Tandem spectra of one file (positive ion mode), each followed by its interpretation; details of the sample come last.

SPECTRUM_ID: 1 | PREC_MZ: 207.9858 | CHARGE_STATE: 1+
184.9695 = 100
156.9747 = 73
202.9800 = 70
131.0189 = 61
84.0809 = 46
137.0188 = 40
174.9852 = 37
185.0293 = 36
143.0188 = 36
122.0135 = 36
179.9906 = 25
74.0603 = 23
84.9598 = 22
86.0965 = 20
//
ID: Likely inorganic or metal-containing ion. This scan alone may not settle the call. Estimated probability 0.78. It comes off at 0.2 min.

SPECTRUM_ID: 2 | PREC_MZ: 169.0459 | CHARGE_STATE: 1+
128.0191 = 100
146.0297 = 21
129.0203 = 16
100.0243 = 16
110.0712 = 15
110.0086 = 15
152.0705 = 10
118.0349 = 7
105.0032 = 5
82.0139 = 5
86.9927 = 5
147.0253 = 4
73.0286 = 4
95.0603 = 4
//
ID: Likely magnesium adduct ion: MgC5H9N2O3+. Estimated probability 0.93. It comes off at 0.2 min.

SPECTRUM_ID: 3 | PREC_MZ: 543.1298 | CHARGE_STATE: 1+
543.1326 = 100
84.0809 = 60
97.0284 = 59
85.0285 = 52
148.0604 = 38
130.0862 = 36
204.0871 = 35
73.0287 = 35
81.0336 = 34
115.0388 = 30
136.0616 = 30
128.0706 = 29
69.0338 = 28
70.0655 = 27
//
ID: Small ions: 130.0862 C6H12NO2+, 128.0706 C6H10NO2+, 115.0388 C5H7O3+, 85.0285 C4H5O2+, 84.0809 C5H10N+, 81.0336 C5H5O+, 73.0287 C3H5O2+, 70.0655 C4H8N+, 69.0338 C4H5O+. Possible markers: 84.0809 (lysine or pipecolate immonium), 70.0655 (proline immonium). No confident formula. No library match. It comes off at 0.3 min.

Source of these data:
Organism or sample type: Mus musculus
MS platform: Q Exactive
Method: C18 UHPLC, Q Exactive, positive mode
Material: feces
Strain: C57BL/6N
Study: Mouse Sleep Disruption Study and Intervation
